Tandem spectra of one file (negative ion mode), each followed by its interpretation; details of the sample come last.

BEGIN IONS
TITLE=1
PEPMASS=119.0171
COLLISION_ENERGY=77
59.9675 7
59.9991 5
60.9754 8 CHOS- (C3H6O lost)
76.9701 70 CHO2S- (C3H6 lost)
79.0216 5
101.0066 10 C4H5OS- (H2O lost)
119.0171 100 C4H7O2S- precursor
END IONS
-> Ion formula probably C4H7O2S-. Likely class: Sulfonyls. Eluted at 802 s.

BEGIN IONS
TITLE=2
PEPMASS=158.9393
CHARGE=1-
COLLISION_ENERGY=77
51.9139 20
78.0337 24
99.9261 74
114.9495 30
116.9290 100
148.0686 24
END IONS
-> Likely metal adduct ion. Eluted at 802 s.

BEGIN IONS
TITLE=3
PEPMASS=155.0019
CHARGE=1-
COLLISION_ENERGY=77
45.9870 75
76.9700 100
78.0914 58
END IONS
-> Ion formula probably C3H7O5S-. Eluted at 803 s.

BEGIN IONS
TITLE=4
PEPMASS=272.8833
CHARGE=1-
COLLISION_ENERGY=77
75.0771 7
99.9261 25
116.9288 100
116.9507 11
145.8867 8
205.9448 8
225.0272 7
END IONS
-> Likely inorganic or metal-containing ion. This scan alone may not settle the call. Eluted at 803 s.

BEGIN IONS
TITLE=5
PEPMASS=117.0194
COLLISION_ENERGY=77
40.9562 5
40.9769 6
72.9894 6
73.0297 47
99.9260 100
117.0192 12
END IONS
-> Ion formula C4H5O4-; adduct and structure open. The spectrum may be mixed. Eluted at 803 s.

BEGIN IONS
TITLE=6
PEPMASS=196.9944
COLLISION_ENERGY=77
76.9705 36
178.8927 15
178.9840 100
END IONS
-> Likely inorganic or metal-containing ion. This scan alone may not settle the call. Eluted at 804 s.

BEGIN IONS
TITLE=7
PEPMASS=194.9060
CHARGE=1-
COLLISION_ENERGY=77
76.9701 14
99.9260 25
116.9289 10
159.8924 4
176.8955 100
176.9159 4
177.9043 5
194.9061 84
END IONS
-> Likely inorganic or metal-containing ion. Eluted at 805 s.

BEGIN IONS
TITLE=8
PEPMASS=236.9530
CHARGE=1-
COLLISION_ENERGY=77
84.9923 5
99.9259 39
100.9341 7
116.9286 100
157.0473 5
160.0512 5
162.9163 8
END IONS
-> Likely inorganic or metal-containing ion. This scan alone may not settle the call. Eluted at 805 s.

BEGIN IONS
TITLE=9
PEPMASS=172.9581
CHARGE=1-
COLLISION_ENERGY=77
76.9703 28 CHO2S- (CH4O3S lost)
93.1044 6
149.9109 5
154.9476 100 C2H3O4S2- (H2O lost)
157.0912 5
END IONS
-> Ion formula probably C2H5O5S2-. Eluted at 805 s.

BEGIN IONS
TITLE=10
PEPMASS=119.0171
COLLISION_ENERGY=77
59.9675 12
60.9752 19 CHOS- (C3H6O lost)
76.9702 68 CHO2S- (C3H6 lost)
101.0068 12 C4H5OS- (H2O lost)
119.0171 100 C4H7O2S- precursor
END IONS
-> Ion formula probably C4H7O2S-. Likely class: Sulfonyls. Eluted at 806 s.

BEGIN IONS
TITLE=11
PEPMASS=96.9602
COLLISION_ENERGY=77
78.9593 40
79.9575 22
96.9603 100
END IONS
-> Ion formula probably HO4S-. May be an in-source fragment. The spectrum may be mixed. Eluted at 806 s.

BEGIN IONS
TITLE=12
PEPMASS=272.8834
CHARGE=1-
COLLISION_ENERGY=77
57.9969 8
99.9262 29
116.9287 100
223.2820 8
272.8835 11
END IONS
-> Likely inorganic or metal-containing ion. Eluted at 807 s.

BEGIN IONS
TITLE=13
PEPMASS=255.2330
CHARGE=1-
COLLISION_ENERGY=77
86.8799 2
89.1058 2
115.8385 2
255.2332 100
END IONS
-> Ion formula C16H31O2-; adduct and structure open. May be an in-source fragment. Eluted at 808 s.

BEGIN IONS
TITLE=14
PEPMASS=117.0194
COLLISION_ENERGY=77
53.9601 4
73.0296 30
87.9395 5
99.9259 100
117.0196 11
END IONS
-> Ion formula C4H5O4-; adduct and structure open. The spectrum may be mixed. Eluted at 808 s.

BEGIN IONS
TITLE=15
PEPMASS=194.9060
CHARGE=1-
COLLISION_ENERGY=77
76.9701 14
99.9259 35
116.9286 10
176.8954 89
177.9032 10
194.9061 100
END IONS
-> Likely inorganic or metal-containing ion. Eluted at 808 s.

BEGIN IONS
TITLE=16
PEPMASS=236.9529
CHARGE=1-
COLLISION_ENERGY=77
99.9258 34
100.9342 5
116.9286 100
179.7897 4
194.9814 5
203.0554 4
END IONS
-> Likely inorganic or metal-containing ion. This scan alone may not settle the call. Eluted at 808 s.

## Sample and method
Organism: Escherichia coli
Mass spectrometer: Thermo Orbitrap Exploris 240
Dose: 4x MIC
Material: bacterial cell pellet
Time: 2 h
Strain: clinical isolate
Data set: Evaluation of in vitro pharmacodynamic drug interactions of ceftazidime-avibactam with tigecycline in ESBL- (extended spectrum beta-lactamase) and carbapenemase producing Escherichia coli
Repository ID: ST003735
